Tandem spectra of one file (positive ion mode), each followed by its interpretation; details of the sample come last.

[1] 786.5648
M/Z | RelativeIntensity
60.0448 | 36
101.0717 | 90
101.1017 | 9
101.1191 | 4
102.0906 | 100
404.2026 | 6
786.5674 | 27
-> Low-mass fragments fit 101.0717 C4H9N2O+, 60.0448 C2H6NO+. Elutes at 452 s.

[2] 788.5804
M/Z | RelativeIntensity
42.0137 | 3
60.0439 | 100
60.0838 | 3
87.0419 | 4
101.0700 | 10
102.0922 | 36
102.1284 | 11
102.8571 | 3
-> Low-mass fragments fit 102.1284 C6H16N+, 102.0922 C5H12NO+, 101.0700 C4H9N2O+, 60.0439 C2H6NO+. Elutes at 453 s.

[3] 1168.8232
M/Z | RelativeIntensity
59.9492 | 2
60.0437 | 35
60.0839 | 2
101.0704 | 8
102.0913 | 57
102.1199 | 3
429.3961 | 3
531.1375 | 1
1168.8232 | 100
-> Low-mass fragments fit 101.0704 C4H9N2O+, 60.0437 C2H6NO+. Elutes at 454 s.

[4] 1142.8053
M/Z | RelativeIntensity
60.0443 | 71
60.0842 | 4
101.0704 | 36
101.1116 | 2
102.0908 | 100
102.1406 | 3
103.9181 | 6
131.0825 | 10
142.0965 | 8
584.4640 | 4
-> Low-mass fragments fit 101.0704 C4H9N2O+, 60.0443 C2H6NO+. Elutes at 455 s.

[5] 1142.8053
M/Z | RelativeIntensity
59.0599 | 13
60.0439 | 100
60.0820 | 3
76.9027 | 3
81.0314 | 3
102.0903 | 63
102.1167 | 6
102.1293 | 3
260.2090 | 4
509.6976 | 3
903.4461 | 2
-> Low-mass fragments fit 60.0439 C2H6NO+, 59.0599 C2H7N2+. Elutes at 455 s.

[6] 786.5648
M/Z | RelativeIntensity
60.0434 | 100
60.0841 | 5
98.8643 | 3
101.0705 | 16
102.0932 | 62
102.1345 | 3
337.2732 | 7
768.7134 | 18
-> Low-mass fragments fit 101.0705 C4H9N2O+, 60.0434 C2H6NO+. Elutes at 455 s.

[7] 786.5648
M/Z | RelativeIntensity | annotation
60.0440 | 100 | C2H6NO+
60.0730 | 4 | 
263.2331 | 36 | 
337.2685 | 7 | 
703.5674 | 12 | 
-> Best ion formula, uncertain: C43H81NO9P+. Elutes at 455 s.

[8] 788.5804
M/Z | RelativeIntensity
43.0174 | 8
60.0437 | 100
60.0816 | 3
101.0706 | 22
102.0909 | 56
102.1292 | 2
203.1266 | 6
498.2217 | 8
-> Low-mass fragments fit 101.0706 C4H9N2O+, 60.0437 C2H6NO+, 43.0174 C2H3O+. Elutes at 457 s.

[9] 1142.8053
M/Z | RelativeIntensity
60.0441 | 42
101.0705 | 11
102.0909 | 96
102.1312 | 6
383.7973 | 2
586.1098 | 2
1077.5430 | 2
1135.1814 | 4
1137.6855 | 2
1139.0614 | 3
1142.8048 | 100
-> Low-mass fragments fit 101.0705 C4H9N2O+, 60.0441 C2H6NO+. Elutes at 457 s.

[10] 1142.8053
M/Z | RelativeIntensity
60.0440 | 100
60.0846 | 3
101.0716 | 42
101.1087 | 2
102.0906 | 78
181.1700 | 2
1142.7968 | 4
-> Low-mass fragments fit 101.0716 C4H9N2O+, 60.0440 C2H6NO+. Elutes at 457 s.

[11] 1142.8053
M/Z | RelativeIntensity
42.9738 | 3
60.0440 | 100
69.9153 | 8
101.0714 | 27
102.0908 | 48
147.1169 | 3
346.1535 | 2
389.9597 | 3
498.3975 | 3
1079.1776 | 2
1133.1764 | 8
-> Low-mass fragments fit 101.0714 C4H9N2O+, 60.0440 C2H6NO+. Elutes at 457 s.

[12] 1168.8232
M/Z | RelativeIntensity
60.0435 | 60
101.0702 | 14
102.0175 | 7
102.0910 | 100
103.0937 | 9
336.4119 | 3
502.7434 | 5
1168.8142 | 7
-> Low-mass fragments fit 102.0175 C3H4NO3+, 101.0702 C4H9N2O+, 60.0435 C2H6NO+. Elutes at 457 s.

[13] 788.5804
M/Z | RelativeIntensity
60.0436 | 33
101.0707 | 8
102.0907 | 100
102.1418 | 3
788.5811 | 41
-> Low-mass fragments fit 101.0707 C4H9N2O+, 60.0436 C2H6NO+. Elutes at 458 s.

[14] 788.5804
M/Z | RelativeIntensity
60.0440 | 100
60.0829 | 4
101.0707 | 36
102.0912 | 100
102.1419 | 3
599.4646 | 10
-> Low-mass fragments fit 101.0707 C4H9N2O+, 60.0440 C2H6NO+. Elutes at 460 s.

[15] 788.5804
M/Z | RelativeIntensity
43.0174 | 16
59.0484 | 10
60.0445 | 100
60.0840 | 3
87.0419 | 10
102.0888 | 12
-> Low-mass fragments fit 60.0445 C2H6NO+, 59.0484 C3H7O+, 43.0174 C2H3O+. Elutes at 460 s.

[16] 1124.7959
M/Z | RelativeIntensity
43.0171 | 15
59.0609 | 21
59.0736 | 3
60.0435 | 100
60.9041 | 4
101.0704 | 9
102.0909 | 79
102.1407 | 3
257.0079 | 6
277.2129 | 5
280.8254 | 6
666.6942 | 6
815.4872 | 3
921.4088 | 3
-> Low-mass fragments fit 101.0704 C4H9N2O+, 60.0435 C2H6NO+, 59.0609 C2H7N2+, 43.0171 C2H3O+. Elutes at 462 s.

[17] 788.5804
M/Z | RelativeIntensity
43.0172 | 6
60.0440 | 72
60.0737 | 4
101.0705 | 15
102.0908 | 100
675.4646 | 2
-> Low-mass fragments fit 101.0705 C4H9N2O+, 60.0440 C2H6NO+, 43.0172 C2H3O+. Elutes at 462 s.

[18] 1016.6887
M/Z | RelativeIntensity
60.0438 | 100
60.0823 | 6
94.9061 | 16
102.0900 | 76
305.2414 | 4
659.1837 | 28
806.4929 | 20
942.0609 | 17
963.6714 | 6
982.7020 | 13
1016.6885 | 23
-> Neutral losses: H2S to 982.7020. Low-mass fragments fit 60.0438 C2H6NO+. Elutes at 463 s.

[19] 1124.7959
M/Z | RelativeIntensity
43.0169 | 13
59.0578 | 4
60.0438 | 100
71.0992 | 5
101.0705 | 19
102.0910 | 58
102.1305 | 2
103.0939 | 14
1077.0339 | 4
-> Low-mass fragments fit 101.0705 C4H9N2O+, 60.0438 C2H6NO+, 43.0169 C2H3O+. Elutes at 464 s.

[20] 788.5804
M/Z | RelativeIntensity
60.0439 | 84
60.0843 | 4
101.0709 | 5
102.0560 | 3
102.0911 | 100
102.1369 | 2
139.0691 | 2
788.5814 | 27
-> Low-mass fragments fit 101.0709 C4H9N2O+, 60.0439 C2H6NO+. Elutes at 464 s.

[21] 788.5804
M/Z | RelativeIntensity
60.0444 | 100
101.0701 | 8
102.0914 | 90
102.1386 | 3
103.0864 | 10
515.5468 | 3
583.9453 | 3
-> Low-mass fragments fit 103.0864 C4H11N2O+, 101.0701 C4H9N2O+, 60.0444 C2H6NO+. Elutes at 464 s.

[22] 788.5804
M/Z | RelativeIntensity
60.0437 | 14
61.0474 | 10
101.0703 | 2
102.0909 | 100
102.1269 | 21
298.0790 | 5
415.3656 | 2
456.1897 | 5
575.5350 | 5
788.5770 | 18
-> Low-mass fragments fit 102.1269 C6H16N+, 60.0437 C2H6NO+. Elutes at 466 s.

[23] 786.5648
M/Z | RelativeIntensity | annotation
60.0434 | 56 | C2H6NO+
60.0656 | 3 | 
102.0906 | 100 | C5H12NO+
102.1406 | 2 | 
222.0558 | 2 | 
266.9990 | 18 | 
295.1025 | 6 | 
324.0964 | 6 | 
372.0995 | 13 | 
383.0655 | 14 | 
430.0845 | 4 | 
455.1919 | 23 | 
513.1819 | 4 | 
529.2120 | 11 | 
-> Tentatively the lipid PS 37:1 (C43H82NO10P, [M+H-H2O]+). This scan alone may not settle the call. Elutes at 468 s.

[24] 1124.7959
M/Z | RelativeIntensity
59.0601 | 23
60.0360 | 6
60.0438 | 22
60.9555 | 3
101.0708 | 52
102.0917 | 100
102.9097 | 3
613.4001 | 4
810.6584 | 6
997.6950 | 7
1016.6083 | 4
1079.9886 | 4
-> Low-mass fragments fit 102.0917 C5H12NO+, 101.0708 C4H9N2O+, 60.0438 C2H6NO+, 59.0601 C2H7N2+. Elutes at 468 s.

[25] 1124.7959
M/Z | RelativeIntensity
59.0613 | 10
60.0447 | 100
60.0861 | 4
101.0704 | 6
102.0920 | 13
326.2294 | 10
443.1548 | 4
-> Low-mass fragments fit 102.0920 C5H12NO+, 101.0704 C4H9N2O+, 60.0447 C2H6NO+, 59.0613 C2H7N2+. Elutes at 468 s.

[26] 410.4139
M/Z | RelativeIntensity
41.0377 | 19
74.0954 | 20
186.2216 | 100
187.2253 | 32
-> Low-mass fragments fit 74.0954 C4H12N+, 41.0377 C3H5+. Elutes at 469 s.

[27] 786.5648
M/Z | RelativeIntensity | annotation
60.0441 | 27 | C2H6NO+
102.0914 | 100 | C5H12NO+
102.1365 | 5 | 
223.0626 | 29 | C14H9NO2+•
371.0969 | 15 | 
445.1205 | 5 | 
446.1219 | 12 | 
446.1654 | 4 | 
456.1998 | 8 | 
513.1802 | 22 | 
529.2130 | 17 | 
715.2479 | 10 | 
782.3634 | 24 | 
786.5637 | 22 | C43H81NO9P+ (precursor)
-> Tentatively the lipid PS O-37:3 (C43H80NO9P, [M+H]+). This scan alone may not settle the call. Elutes at 471 s.

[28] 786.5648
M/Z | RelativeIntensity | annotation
60.0438 | 100 | C2H6NO+
101.0708 | 45 | 
102.0751 | 75 | 
102.0912 | 89 | C5H12NO+
233.1374 | 46 | C11H21O5+
307.1519 | 35 | C17H23O5+
308.1621 | 63 | 
355.0662 | 20 | 
429.0915 | 19 | 
455.1905 | 56 | 
513.1805 | 38 | 
514.1783 | 18 | 
529.2178 | 10 | 
735.2328 | 25 | 
-> Likely the lipid PS 37:1 (C43H82NO10P, [M+H-H2O]+). This scan alone may not settle the call. Elutes at 471 s.

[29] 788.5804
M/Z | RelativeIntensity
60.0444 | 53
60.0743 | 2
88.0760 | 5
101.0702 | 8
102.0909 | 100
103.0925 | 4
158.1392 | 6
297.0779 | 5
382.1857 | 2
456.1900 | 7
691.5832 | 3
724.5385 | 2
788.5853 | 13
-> Low-mass fragments fit 158.1392 C6H16N5+, 101.0702 C4H9N2O+, 88.0760 C4H10NO+, 60.0444 C2H6NO+. Elutes at 471 s.

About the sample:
Source: Thapsia garganica
Preparation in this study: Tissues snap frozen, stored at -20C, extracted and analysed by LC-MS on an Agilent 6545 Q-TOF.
Dataset: Thapsia Chemical Defense
Tags: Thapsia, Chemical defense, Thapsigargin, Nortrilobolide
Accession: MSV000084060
